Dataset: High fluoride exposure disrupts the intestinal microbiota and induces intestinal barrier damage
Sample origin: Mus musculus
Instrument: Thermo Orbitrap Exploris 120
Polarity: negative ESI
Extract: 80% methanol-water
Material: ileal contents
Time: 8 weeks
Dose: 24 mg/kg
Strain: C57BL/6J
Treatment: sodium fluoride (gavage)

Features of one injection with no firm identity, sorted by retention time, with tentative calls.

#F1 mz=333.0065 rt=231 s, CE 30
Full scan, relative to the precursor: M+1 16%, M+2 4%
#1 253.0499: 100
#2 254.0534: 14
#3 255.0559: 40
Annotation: C15H9O7S-; most likely C15H10O7S as [M-H]-. No structure assigned.
Structure candidates for C15H10O7S [M-H]-, most likely first: Daidzein 4'-sulfate, O=c1c(-c2ccc(OS(=O)(=O)O)cc2)coc2cc(O)ccc12, p=0.05 | (8-hydroxy-4-oxo-2-phenylchromen-7-yl) hydrogen sulfate, O=c1cc(-c2ccccc2)oc2c(O)c(OS(=O)(=O)O)ccc12, p=0.05 | O=c1cc(-c2ccc(OS(=O)(=O)O)c(O)c2)oc2ccccc12 (in silico), p=0.03 | other, p=0.87
Peak assignments: 253.0499 = C15H9O4- (SO3 lost)

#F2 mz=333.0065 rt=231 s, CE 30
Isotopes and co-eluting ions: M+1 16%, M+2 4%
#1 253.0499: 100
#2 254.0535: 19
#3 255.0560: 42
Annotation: C15H9O7S-; most likely C15H10O7S as [M-H]-. No structure assigned.
Structure candidates for C15H10O7S [M-H]-, most likely first: Daidzein 4'-sulfate, O=c1c(-c2ccc(OS(=O)(=O)O)cc2)coc2cc(O)ccc12, p=0.05 | (8-hydroxy-4-oxo-2-phenylchromen-7-yl) hydrogen sulfate, O=c1cc(-c2ccccc2)oc2c(O)c(OS(=O)(=O)O)ccc12, p=0.05 | O=c1cc(-c2ccc(OS(=O)(=O)O)c(O)c2)oc2ccccc12 (in silico), p=0.03 | other, p=0.87
Peak assignments: 253.0499 = C15H9O4- (SO3 lost)

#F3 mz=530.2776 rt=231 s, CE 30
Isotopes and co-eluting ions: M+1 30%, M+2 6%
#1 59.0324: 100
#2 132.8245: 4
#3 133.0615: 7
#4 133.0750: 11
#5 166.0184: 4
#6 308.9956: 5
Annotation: Tentative composition C26H44NO8S-. This scan alone may not settle the call. Some main peaks are unassigned, so the spectrum may be mixed.

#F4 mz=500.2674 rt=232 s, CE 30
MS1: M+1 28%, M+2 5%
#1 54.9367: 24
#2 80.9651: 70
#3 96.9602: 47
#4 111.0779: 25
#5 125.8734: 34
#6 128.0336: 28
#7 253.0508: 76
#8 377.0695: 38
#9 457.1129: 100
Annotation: Tentative composition C25H42NO7S-. This scan alone may not settle the call.

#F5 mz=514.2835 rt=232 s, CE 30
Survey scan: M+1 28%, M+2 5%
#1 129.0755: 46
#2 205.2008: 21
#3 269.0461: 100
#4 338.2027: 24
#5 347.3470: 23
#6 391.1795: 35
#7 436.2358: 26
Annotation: Tentative composition C26H44NO7S-. This scan alone may not settle the call.

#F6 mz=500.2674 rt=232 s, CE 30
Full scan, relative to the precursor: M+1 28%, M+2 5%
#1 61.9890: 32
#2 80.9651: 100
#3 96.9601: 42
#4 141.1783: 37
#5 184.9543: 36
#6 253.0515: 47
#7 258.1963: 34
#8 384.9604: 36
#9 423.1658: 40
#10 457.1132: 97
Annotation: Tentative composition C25H42NO7S-. This scan alone may not settle the call.

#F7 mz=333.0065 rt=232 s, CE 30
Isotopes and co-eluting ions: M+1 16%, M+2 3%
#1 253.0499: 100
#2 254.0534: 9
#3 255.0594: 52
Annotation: C15H9O7S-; most likely C15H10O7S as [M-H]-. No structure assigned.
Structure candidates for C15H10O7S [M-H]-, most likely first: Daidzein 4'-sulfate, O=c1c(-c2ccc(OS(=O)(=O)O)cc2)coc2cc(O)ccc12, p=0.05 | (8-hydroxy-4-oxo-2-phenylchromen-7-yl) hydrogen sulfate, O=c1cc(-c2ccccc2)oc2c(O)c(OS(=O)(=O)O)ccc12, p=0.05 | O=c1cc(-c2ccc(OS(=O)(=O)O)c(O)c2)oc2ccccc12 (in silico), p=0.03 | other, p=0.87
Peak assignments: 253.0499 = C15H9O4- (SO3 lost)

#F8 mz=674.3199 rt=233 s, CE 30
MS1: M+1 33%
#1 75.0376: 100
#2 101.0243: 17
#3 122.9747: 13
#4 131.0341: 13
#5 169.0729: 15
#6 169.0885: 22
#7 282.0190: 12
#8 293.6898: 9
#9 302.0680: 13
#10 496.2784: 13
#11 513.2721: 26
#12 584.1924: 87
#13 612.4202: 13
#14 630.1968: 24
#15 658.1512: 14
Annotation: Small ions: 169.0729 C6H9N4O2-, 101.0243 C4H5O3-.

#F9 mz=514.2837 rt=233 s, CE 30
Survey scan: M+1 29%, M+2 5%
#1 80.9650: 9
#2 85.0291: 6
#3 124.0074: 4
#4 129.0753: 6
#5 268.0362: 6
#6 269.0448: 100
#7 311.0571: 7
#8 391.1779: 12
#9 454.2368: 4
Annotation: Tentative composition C26H44NO7S-.

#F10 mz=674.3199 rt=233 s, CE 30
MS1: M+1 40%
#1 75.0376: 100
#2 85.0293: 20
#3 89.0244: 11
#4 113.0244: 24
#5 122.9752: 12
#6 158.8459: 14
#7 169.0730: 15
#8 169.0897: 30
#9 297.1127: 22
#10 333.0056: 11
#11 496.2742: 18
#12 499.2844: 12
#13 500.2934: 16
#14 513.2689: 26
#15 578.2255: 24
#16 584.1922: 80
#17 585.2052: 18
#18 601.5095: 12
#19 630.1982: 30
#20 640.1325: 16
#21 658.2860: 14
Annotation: Small ions: 169.0730 C6H9N4O2-, 113.0244 C5H5O3-, 89.0244 C3H5O3-, 85.0293 C4H5O2-. Often a marker: 113.0244 (hexuronic acid or hexose fragment); isomers are possible.

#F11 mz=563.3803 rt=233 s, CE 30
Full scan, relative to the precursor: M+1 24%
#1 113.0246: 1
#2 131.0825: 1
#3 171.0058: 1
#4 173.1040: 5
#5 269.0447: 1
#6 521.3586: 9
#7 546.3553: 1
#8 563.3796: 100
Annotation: [M-H]- of C30H52N4O6; probably Arg-CA, CC(CCC(=O)NC(CCCNC(=N)N)C(=O)O)C1CCC2C3C(O)CC4CC(O)CCC4(C)C3CC(O)C12C or a near isomer. Class: Steroids and steroid derivatives.
Peak assignments: 113.0246 = C5H5O3- | 131.0825 = C5H11N2O2- | 173.1040 = C6H13N4O2- | 269.0447 = C15H9O5- | 521.3586 = C29H49N2O6- (CH2N2 lost) | 563.3796 = C30H51N4O6- (precursor)

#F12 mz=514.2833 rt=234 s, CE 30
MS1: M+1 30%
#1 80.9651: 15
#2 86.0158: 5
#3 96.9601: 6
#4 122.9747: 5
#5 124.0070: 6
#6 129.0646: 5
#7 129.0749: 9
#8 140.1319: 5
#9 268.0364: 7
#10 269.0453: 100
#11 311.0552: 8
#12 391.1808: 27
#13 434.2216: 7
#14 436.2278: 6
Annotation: Tentative composition C26H44NO7S-.

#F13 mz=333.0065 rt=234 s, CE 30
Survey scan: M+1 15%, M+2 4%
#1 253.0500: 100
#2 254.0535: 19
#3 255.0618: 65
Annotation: C15H9O7S-; most likely C15H10O7S as [M-H]-. No structure assigned.
Structure candidates for C15H10O7S [M-H]-, most likely first: Daidzein 4'-sulfate, O=c1c(-c2ccc(OS(=O)(=O)O)cc2)coc2cc(O)ccc12, p=0.05 | (8-hydroxy-4-oxo-2-phenylchromen-7-yl) hydrogen sulfate, O=c1cc(-c2ccccc2)oc2c(O)c(OS(=O)(=O)O)ccc12, p=0.05 | O=c1cc(-c2ccc(OS(=O)(=O)O)c(O)c2)oc2ccccc12 (in silico), p=0.03 | other, p=0.87
Peak assignments: 253.0500 = C15H9O4- (SO3 lost)

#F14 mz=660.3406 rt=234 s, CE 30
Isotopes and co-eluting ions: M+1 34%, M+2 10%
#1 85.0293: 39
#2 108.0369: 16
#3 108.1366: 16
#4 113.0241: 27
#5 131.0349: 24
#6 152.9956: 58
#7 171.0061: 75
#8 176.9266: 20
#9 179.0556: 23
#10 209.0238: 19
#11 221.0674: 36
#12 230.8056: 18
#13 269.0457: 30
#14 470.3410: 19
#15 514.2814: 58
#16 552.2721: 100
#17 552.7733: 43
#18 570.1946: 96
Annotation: Small ions: 131.0349 C5H7O4-, 113.0241 C5H5O3-, 85.0293 C4H5O2-. Often a marker: 113.0241 (hexuronic acid or hexose fragment); isomers are possible.

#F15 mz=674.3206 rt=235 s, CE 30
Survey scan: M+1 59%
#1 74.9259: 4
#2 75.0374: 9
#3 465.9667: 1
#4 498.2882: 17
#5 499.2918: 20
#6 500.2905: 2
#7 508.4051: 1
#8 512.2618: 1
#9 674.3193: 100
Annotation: Tentative composition C32H52NO12S-.
Structure candidates for C32H53NO12S [M-H]-, most likely first: CC(CCC(=O)NCCS(=O)(=O)O)C1CCC2C3CCC4CC(OC5OC(C(=O)O)C(O)C(O)C5O)CCC4(C)C3CC(O)C12C, p=0.24 | CC(CCC(=O)NCCS(=O)(=O)O)C1CCC2C3CC(O)C4CC(OC5OC(C(=O)O)C(O)C(O)C5O)CCC4(C)C3CCC12C, p=0.08 | other, p=0.68
Peak assignments: 498.2882 = C26H44NO6S- | 499.2918 = C29H41NO6-• | 674.3193 = C32H52NO12S- (precursor)
